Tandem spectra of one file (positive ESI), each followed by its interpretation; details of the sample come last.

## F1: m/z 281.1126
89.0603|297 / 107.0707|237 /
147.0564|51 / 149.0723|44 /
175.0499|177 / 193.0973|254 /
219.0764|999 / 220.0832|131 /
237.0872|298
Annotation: Ranked ion formulas (unconfirmed): C13H17N2O5+, score 0.13. By mass alone: 107.0707 C4H11O3+, 89.0603 C4H9O2+. Possible markers: 89.0603 (polyethylene glycol unit). Eluted at 237 s.

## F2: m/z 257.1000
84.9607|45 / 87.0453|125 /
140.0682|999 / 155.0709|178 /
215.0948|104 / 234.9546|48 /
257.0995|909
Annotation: Ion formula C10H18NaO6+; adduct and structure open. Another ion of the same compound would help confirm this. Eluted at 217 s.

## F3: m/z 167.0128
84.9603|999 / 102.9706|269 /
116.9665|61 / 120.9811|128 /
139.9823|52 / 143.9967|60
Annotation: Reads as inorganic or metal-containing ion. Estimated probability 0.80. Eluted at 213 s.

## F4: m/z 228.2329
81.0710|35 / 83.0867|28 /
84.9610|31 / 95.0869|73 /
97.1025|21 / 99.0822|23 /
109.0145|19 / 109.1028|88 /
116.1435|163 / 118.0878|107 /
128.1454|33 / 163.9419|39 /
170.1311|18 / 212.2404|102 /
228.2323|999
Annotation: Ion formula probably C14H30NO+. A better scan would help confirm this. Estimated probability 0.76. Eluted at 237 s.
Fragment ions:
  m/z 228.2323 precursor
  m/z 128.1454 C8H18N+ (loss of C6H12O)
  m/z 116.1435 C7H18N+ (loss of C7H12O)
  m/z 109.1028 C8H13+ (loss of C6H17NO)
  m/z 99.0822 C6H11O+ (loss of C8H19N)
  m/z 97.1025 C7H13+ (loss of C7H17NO)
  m/z 95.0869 C7H11+ (loss of C7H19NO)
  m/z 83.0867 C6H11+ (loss of C8H19NO)
  m/z 81.0710 C6H9+ (loss of C8H21NO)
Possible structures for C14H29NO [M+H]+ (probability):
  Tetradecanamide, CCCCCCCCCCCCCC(N)=O, p=11%
  other, p=89%

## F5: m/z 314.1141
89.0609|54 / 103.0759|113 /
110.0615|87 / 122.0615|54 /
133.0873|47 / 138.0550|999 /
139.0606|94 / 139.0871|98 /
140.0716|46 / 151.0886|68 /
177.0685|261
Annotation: Ion formula probably C16H16N3O4+. Another ion of the same compound would help confirm this. Estimated probability 0.59. Eluted at 228 s.
Fragment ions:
  m/z 177.0685 C9H9N2O2+ (loss of C7H7NO2)
  m/z 151.0886 C8H11N2O+ (loss of C8H5NO3)
  m/z 140.0716 C7H10NO2+ (loss of C9H6N2O2)
  m/z 139.0871 C7H11N2O+ (loss of C9H5NO3)
  m/z 138.0550 C7H8NO2+ (loss of C9H8N2O2)
  m/z 122.0615 C7H8NO+ (loss of C9H8N2O3)
  m/z 110.0615 C6H8NO+

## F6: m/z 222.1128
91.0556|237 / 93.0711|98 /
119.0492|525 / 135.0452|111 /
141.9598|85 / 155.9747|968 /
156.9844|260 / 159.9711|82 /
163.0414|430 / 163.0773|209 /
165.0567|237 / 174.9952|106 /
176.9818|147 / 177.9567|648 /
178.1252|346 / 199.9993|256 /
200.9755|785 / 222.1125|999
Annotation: Ion formula C12H16NO3+; adduct and structure open. Some main peaks are unassigned, so the spectrum may be mixed. Eluted at 218 s.

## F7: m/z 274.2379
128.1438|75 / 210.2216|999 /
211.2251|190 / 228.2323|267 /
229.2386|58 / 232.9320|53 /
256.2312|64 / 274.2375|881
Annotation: Ion formula probably C15H32NO3+. A better scan would help confirm this. Estimated probability 0.71. Eluted at 229 s.
Fragment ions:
  m/z 274.2375 precursor
  m/z 228.2323 C14H30NO+ (loss of CH2O2)
  m/z 210.2216 C14H28N+ (loss of CH2O2 + H2O)
  m/z 128.1438 C8H18N+ (loss of C7H14O3)

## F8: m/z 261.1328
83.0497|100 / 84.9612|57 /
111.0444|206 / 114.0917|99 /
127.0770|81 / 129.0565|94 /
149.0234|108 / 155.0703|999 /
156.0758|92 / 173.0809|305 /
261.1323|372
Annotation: Reads as magnesium adduct ion (MgC12H19N3O2+). Estimated probability 0.65. Eluted at 233 s.

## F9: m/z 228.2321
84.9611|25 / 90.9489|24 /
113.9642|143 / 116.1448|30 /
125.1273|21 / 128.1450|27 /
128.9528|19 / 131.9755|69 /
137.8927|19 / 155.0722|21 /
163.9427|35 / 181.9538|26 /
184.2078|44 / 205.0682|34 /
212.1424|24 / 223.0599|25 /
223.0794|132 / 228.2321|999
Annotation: Ion formula probably C14H30NO+. A better scan would help confirm this. Eluted at 205 s.

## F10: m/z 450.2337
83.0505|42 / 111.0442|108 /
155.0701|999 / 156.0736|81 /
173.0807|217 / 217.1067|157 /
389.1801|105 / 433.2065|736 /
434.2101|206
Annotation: [M+NH4]+ of C20H32O10, probably 1,4,7,14,17,20-hexaoxacyclohexacosane-8,13,21,26-tetrone, O=C1CCCCC(=O)OCCOCCOC(=O)CCCCC(=O)OCCOCCO1. Likely class: Carboxylic acids and derivatives. Estimated probability 0.74. Eluted at 215 s.
Fragment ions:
  m/z 433.2065 C20H33O10+ (loss of NH3)
  m/z 389.1801 C18H29O9+ (loss of C2H7NO)
  m/z 217.1067 C10H17O5+
  m/z 173.0807 C8H13O4+
  m/z 111.0442 C6H7O2+
  m/z 83.0505 C5H7O+
Possible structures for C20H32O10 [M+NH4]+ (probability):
  1,4,7,14,17,20-hexaoxacyclohexacosane-8,13,21,26-tetrone, O=C1CCCCC(=O)OCCOCCOC(=O)CCCCC(=O)OCCOCCO1, p=74%
  other, p=26%

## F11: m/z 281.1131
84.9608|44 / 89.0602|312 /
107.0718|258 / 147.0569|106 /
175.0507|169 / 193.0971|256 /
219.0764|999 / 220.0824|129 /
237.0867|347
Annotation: Ranked ion formulas (unconfirmed): C13H17N2O5+, score 0.49. By mass alone: 89.0602 C4H9O2+. Possible markers: 89.0602 (polyethylene glycol unit). Eluted at 213 s.

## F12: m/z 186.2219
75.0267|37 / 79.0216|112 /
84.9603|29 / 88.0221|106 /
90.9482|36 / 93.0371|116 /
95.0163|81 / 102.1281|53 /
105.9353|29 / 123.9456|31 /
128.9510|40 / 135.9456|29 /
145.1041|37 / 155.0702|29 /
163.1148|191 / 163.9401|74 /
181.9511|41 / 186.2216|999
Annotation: Ion formula probably C12H28N+. Possibly formed in the source. Eluted at 233 s.

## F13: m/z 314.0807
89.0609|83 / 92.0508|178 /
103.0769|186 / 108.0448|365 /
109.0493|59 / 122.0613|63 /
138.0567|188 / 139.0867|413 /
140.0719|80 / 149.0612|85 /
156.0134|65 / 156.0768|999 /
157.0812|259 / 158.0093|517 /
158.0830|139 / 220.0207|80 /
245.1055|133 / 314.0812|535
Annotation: Ranked ion formulas (unconfirmed): C12H16N3O5S+, score 0.41. By mass alone: 92.0508 C6H6N+, 89.0609 C4H9O2+. Eluted at 206 s.

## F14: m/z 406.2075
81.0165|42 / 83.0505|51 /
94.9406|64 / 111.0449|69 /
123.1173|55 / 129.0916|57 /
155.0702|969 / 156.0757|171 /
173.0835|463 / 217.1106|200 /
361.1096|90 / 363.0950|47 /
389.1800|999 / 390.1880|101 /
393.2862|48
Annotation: Tentatively 1,4,7,14,17-pentaoxacyclotricosane-8,13,18,23-tetrone, O=C1CCCCC(=O)OCCOC(=O)CCCCC(=O)OCCOCCO1 or a related isomer (C18H28O9, [M+NH4]+). Estimated probability 0.52. Eluted at 208 s.
Fragment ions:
  m/z 389.1800 C18H29O9+ (loss of NH3)
  m/z 173.0835 C8H13O4+
  m/z 129.0916 C7H13O2+
  m/z 123.1173 C9H15+
  m/z 111.0449 C6H7O2+
  m/z 83.0505 C5H7O+
Possible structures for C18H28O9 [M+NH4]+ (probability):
  1,4,7,14,17-pentaoxacyclotricosane-8,13,18,23-tetrone, O=C1CCCCC(=O)OCCOC(=O)CCCCC(=O)OCCOCCO1, p=38%
  other, p=62%

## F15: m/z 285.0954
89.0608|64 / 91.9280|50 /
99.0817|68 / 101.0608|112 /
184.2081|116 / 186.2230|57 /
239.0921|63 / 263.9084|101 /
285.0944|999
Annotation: Ion formula probably C11H18NaO7+. Another ion of the same compound would help confirm this. Eluted at 226 s.

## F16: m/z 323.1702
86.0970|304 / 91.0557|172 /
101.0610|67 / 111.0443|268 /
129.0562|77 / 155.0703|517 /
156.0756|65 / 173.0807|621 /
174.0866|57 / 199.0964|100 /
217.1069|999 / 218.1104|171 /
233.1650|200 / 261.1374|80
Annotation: By mass alone: 91.0557 C7H7+, 86.0970 C5H12N+. Possible markers: 91.0557 (benzyl or tropylium), 86.0970 (leucine or isoleucine immonium). Eluted at 224 s.

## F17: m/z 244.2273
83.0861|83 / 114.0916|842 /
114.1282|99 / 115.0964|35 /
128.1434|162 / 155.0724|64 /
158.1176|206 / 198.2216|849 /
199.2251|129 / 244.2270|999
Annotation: C14H30NO2+; most likely C14H29NO2 as [M+H]+. No structure assigned. A better scan would help confirm this. Estimated probability 0.88. Eluted at 227 s.
Fragment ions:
  m/z 244.2270 precursor
  m/z 198.2216 C13H28N+ (loss of CH2O2)
  m/z 158.1176 C8H16NO2+ (loss of C6H14)
  m/z 128.1434 C8H18N+ (loss of C6H12O2)
  m/z 114.1282 C7H16N+ (loss of C7H14O2)
  m/z 114.0916 C6H12NO+ (loss of C8H18O)
  m/z 83.0861 C6H11+ (loss of C8H19NO2)

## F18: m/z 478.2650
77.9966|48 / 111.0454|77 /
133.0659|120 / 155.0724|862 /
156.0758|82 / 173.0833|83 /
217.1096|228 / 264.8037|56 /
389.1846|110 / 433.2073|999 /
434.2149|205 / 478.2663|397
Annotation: Ion formula probably C22H40NO10+. Another ion of the same compound would help confirm this. Estimated probability 0.59. Eluted at 230 s.
Fragment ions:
  m/z 478.2663 precursor
  m/z 433.2073 C20H33O10+ (loss of C2H7N)
  m/z 389.1846 C18H29O9+ (loss of C4H11NO)
  m/z 217.1096 C10H17O5+
  m/z 173.0833 C8H13O4+
  m/z 133.0659 C9H9O+
  m/z 111.0454 C6H7O2+
  m/z 77.9966 C4NO+

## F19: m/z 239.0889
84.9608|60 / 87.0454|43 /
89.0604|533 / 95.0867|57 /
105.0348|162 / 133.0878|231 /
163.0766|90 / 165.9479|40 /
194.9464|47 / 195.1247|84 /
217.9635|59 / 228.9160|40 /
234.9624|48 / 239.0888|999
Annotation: [M+Na]+ of C10H16O5; best candidate, uncertain: Lactone G (AA-DEG), O=C1CCCCC(=O)OCCOCCO1. Another ion of the same compound would help confirm this. Estimated probability 0.58. Eluted at 237 s.
Fragment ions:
  m/z 239.0888 precursor
  m/z 163.0766 C10H11O2+ (loss of H5NaO3)
  m/z 133.0878 C6H13O3+ (loss of C4H3NaO2)
  m/z 105.0348 C7H5O+ (loss of C3H11NaO4)
  m/z 95.0867 C7H11+ (loss of C3H5NaO5)
  m/z 89.0604 C4H9O2+ (loss of C6H7NaO3)
  m/z 87.0454 C4H7O2+ (loss of C6H9NaO3)

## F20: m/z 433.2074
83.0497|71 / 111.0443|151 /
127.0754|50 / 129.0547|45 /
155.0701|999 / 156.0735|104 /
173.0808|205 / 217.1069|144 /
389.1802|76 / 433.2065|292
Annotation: [M+H]+ of C20H32O10; best candidate, uncertain: 1,4,7,14,17,20-hexaoxacyclohexacosane-8,13,21,26-tetrone, O=C1CCCCC(=O)OCCOCCOC(=O)CCCCC(=O)OCCOCCO1. Likely class: Carboxylic acids and derivatives. Estimated probability 0.67. Eluted at 218 s.
Fragment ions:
  m/z 433.2065 precursor
  m/z 389.1802 C18H29O9+ (loss of C2H4O)
  m/z 217.1069 C10H17O5+
  m/z 173.0808 C8H13O4+
  m/z 129.0547 C6H9O3+
  m/z 127.0754 C7H11O2+
  m/z 111.0443 C6H7O2+
  m/z 83.0497 C5H7O+
Possible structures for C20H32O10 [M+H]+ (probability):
  1,4,7,14,17,20-hexaoxacyclohexacosane-8,13,21,26-tetrone, O=C1CCCCC(=O)OCCOCCOC(=O)CCCCC(=O)OCCOCCO1, p=67%
  other, p=33%

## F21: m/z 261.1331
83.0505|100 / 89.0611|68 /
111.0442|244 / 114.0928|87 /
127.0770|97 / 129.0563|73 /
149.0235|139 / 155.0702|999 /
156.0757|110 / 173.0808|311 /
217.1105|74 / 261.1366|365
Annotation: Reads as magnesium adduct ion (MgC12H19N3O2+). Estimated probability 0.65. Eluted at 210 s.

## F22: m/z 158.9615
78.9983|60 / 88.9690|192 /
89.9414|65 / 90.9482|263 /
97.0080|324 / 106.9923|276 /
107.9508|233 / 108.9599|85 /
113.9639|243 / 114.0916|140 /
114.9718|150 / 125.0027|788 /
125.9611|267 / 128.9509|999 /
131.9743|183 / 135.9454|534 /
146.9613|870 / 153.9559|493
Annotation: Reads as inorganic or metal-containing ion. Estimated probability 0.80. Eluted at 217 s.

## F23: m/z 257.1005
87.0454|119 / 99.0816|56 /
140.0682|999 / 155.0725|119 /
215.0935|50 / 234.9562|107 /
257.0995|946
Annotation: Ion formula C10H18NaO6+; adduct and structure open. Another ion of the same compound would help confirm this. Eluted at 238 s.

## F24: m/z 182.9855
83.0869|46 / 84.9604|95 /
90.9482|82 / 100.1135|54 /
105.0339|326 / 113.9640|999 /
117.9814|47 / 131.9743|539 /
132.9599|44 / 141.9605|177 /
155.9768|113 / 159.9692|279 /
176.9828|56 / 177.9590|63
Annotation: Reads as inorganic or metal-containing ion. Estimated probability 0.80. Eluted at 229 s.

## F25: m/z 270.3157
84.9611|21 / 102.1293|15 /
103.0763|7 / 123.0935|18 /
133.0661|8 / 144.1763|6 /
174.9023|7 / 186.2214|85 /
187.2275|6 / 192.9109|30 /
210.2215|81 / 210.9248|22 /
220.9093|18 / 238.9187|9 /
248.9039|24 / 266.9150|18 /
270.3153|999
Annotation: Ion formula probably C18H40N+. A better scan would help confirm this. Eluted at 233 s.

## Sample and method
Source: Homo sapiens
MS platform: Q Exactive
Study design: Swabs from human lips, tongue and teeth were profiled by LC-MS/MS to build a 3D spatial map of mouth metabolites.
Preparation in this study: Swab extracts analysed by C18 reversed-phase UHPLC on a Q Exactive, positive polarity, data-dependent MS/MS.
Method: C18 RP-UHPLC, Q Exactive, positive mode
Material: mouth swab
Data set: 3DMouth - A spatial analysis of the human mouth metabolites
